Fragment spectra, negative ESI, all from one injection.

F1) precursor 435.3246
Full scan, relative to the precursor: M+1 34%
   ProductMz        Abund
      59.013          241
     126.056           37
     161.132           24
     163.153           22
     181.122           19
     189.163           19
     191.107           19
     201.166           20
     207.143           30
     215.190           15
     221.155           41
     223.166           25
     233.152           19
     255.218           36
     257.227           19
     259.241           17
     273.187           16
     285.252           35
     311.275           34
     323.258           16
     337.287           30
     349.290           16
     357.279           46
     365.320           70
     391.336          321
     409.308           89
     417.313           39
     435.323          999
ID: Probably FA 30:8, C30H44O2, as [M-H]-. tR 0.6 min. CE 30.
Peak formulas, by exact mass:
  435.323: precursor
  417.313: C30H41O-
  409.308: C28H41O2-
  391.336: C29H43-
  365.320: C27H41-
  357.279: C24H37O2-
  349.290: C26H37-
  337.287: C25H37-
  311.275: C23H35-
  273.187: C18H25O2-
  259.241: C19H31-
  257.227: C19H29-
  233.152: C15H21O2-
  221.155: C14H21O2-
  201.166: C15H21-
  191.107: C12H15O2-
  189.163: C14H21-
  181.122: C11H17O2-
  161.132: C12H17-
  59.013: C2H3O2-

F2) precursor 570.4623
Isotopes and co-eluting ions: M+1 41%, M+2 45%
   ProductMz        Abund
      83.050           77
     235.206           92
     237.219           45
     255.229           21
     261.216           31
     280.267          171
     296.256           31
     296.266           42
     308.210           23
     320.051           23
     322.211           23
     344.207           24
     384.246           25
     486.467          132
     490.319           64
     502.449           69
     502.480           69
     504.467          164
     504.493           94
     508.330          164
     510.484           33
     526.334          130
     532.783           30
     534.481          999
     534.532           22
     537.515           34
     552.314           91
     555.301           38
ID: Ion formula C34H65ClNO3-; adduct and structure open. This ion alone may not settle the call. Much of the strong signal is not assigned to this ion. tR 0.6 min. CE 30.

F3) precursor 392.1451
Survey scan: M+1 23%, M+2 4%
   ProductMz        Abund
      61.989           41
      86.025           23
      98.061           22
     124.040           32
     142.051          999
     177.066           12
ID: Formula candidates: C18H22N3O7- (100% of fragment height). If right, neutral C18H23N3O7, [M-H]-. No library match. tR 0.6 min. CE 30.

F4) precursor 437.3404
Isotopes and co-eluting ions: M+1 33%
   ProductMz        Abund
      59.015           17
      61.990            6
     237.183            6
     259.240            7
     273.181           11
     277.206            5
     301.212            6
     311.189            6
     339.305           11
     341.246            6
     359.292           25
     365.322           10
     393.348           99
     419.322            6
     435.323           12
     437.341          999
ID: Probably FA 30:7, C30H46O2, as [M-H]-. A better scan would help confirm this. tR 0.6 min. CE 30.
Peak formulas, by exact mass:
  437.341: precursor
  393.348: C29H45-
  365.322: C27H41-
  359.292: C24H39O2-
  341.246: C23H33O2-
  339.305: C25H39-
  259.240: C19H31-
  237.183: C15H25O2-
  59.015: C2H3O2-

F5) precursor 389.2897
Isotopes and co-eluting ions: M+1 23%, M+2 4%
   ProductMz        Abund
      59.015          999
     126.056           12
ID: Ion formula probably C21H41O6-. A better scan would help confirm this. tR 0.6 min. CE 30.
Peak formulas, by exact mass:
  59.015: C2H3O2-

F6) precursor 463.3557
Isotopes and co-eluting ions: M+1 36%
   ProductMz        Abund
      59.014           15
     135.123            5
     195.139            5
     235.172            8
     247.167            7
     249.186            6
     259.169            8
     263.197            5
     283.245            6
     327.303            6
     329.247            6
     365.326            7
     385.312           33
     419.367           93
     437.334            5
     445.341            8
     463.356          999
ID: Probably FA 32:8, C32H48O2, as [M-H]-. A better scan would help confirm this. tR 0.6 min. CE 30.
Peak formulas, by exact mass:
  463.356: precursor
  419.367: C31H47-
  385.312: C26H41O2-
  329.247: C22H33O2-
  327.303: C24H39-
  283.245: C21H31-
  259.169: C17H23O2-
  249.186: C16H25O2-
  235.172: C15H23O2-
  195.139: C12H19O2-
  59.014: C2H3O2-

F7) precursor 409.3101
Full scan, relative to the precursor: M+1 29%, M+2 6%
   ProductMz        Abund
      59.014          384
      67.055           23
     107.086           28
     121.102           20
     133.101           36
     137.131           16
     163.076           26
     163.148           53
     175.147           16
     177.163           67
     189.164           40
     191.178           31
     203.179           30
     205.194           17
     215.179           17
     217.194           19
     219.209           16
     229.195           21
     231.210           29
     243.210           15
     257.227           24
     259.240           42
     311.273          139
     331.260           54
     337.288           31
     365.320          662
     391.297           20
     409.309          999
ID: Tentatively the lipid FA 28:7 (C28H42O2, [M-H]-). tR 0.6 min. CE 30.
Peak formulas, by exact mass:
  409.309: precursor
  365.320: C27H41-
  337.288: C25H37-
  331.260: C22H35O2-
  311.273: C23H35-
  259.240: C19H31-
  231.210: C17H27-
  203.179: C15H23-
  191.178: C14H23-
  189.164: C14H21-
  177.163: C13H21-
  163.148: C12H19-
  133.101: C10H13-
  107.086: C8H11-
  59.014: C2H3O2-

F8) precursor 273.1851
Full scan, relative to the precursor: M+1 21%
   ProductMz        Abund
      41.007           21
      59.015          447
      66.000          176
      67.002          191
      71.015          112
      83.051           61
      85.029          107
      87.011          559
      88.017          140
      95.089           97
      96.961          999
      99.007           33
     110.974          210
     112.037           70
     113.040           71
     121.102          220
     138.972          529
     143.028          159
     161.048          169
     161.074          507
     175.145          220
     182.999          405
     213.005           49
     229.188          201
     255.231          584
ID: Ion formula C18H25O2-; adduct and structure open. This ion alone may not settle the call. Much of the strong signal is not assigned to this ion. tR 0.6 min. CE 30.

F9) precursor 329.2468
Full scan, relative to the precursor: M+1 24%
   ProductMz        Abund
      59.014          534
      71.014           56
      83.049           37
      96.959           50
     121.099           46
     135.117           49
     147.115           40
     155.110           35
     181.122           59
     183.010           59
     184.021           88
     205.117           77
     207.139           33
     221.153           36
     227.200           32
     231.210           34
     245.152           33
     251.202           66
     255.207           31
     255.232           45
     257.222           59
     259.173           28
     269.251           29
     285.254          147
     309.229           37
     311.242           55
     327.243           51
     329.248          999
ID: C22H33O2-; most likely C22H34O2 as [M-H]-. No structure assigned. tR 0.6 min. CE 30.
Peak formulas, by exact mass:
  329.248: precursor
  251.202: C16H27O2-
  245.152: C16H21O2-
  231.210: C17H27-
  227.200: C14H27O2-
  221.153: C14H21O2-
  207.139: C13H19O2-
  181.122: C11H17O2-
  135.117: C10H15-
  83.049: C5H7O-
  71.014: C3H3O2-
  59.014: C2H3O2-

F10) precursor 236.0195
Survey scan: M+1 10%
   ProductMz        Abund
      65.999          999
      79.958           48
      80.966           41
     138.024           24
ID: Ion formula probably C10H6NO6-. tR 0.6 min. CE 30.
Peak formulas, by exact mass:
  65.999: C3NO-

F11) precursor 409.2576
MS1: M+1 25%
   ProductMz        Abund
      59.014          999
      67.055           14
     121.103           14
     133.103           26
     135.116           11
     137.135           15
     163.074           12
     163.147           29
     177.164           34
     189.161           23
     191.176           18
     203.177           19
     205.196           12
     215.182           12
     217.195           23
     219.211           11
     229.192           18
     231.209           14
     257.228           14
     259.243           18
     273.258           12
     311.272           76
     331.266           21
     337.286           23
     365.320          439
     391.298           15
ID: Ion formula probably C23H37O6-. tR 0.6 min. CE 30.
Peak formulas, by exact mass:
  59.014: C2H3O2-

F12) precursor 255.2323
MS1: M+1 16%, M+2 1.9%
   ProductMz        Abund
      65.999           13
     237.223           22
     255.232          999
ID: Tentatively the lipid FA 16:0 (C16H32O2, [M-H]-). A better scan would help confirm this. tR 0.6 min. CE 30.
Peak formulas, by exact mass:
  255.232: precursor
  237.223: C16H29O-

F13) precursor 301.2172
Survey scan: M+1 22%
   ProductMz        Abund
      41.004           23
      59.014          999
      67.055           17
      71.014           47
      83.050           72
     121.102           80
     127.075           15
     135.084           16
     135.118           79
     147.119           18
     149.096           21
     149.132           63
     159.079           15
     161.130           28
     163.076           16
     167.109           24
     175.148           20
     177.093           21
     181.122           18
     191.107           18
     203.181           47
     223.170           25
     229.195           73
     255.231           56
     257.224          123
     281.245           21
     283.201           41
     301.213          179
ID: Tentatively the lipid FA 20:5 (C20H30O2, [M-H]-). tR 0.6 min. CE 30.
Peak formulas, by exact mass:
  229.195: C17H25-
  203.181: C15H23-
  149.132: C11H17-
  135.118: C10H15-
  121.102: C9H13-
  83.050: C5H7O-
  71.014: C3H3O2-
  59.014: C2H3O2-

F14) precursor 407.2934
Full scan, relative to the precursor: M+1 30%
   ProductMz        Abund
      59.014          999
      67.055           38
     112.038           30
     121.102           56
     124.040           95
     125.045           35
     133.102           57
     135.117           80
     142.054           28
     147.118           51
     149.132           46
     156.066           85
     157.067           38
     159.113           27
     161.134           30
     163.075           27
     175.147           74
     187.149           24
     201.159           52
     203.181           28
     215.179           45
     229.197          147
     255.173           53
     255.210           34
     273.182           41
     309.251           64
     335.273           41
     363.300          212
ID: Probably FA 28:8, C28H40O2, as [M-H]-. tR 0.6 min. CE 30.
Peak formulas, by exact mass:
  335.273: C25H35-
  255.173: C18H23O-
  229.197: C17H25-
  215.179: C16H23-
  149.132: C11H17-
  147.118: C11H15-
  135.117: C10H15-
  133.102: C10H13-
  121.102: C9H13-
  59.014: C2H3O2-

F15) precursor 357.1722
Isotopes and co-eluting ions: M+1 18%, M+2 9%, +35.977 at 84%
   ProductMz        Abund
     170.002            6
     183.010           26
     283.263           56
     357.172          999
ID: Ion formula C18H29O5S-; adduct and structure open. This ion alone may not settle the call. tR 0.6 min. CE 30.

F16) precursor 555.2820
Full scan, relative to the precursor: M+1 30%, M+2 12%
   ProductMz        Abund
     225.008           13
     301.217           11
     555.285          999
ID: Ion formula probably C28H43O11-. This ion alone may not settle the call. tR 0.6 min. CE 30.

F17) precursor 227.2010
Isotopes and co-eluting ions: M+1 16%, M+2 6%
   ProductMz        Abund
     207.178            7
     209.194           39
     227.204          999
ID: Ion formula C14H27O2-; adduct and structure open. A better scan would help confirm this. tR 0.6 min. CE 30.

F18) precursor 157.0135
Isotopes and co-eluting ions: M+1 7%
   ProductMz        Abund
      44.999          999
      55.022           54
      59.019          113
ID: Ion formula probably C6H5O5-. tR 0.6 min. CE 30.
Peak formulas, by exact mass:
  44.999: CHO2-

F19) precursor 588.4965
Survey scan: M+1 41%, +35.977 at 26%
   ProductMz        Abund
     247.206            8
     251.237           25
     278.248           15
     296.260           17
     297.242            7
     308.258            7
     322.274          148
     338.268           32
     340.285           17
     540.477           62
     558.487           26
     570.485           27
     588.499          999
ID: Ion formula probably C37H66NO4-. tR 0.6 min. CE 30.
Peak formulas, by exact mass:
  588.499: precursor
  570.485: C37H64NO3-
  558.487: C36H64NO3-
  540.477: C36H62NO2-
  340.285: C20H38NO3-
  338.268: C20H36NO3-
  322.274: C20H36NO2-
  308.258: C19H34NO2-
  297.242: C18H33O3-
  296.260: C18H34NO2-
  278.248: C18H32NO-
  251.237: C17H31O-
  247.206: C17H27O-

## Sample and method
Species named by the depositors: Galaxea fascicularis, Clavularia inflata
Acquired on: ABI Sciex 6600 TripleTOF
Study design: Two symbiotic corals, the stony coral Galaxea fascicularis and the soft coral Clavularia inflata, were exposed to acute heat stress (33 °C for 72 h) or kept at 27 °C. Whole holobiont metabolomes were compared to identify lineage-specific thermal responses.
Sample: material: whole coral holobiont; treatment: heat stress (33 °C); time: 72 h; method: HILIC, negative mode; chromatography: HILIC; ACQUITY UPLC BEH Amide (100 x 2.1mm,1.7um)
Title: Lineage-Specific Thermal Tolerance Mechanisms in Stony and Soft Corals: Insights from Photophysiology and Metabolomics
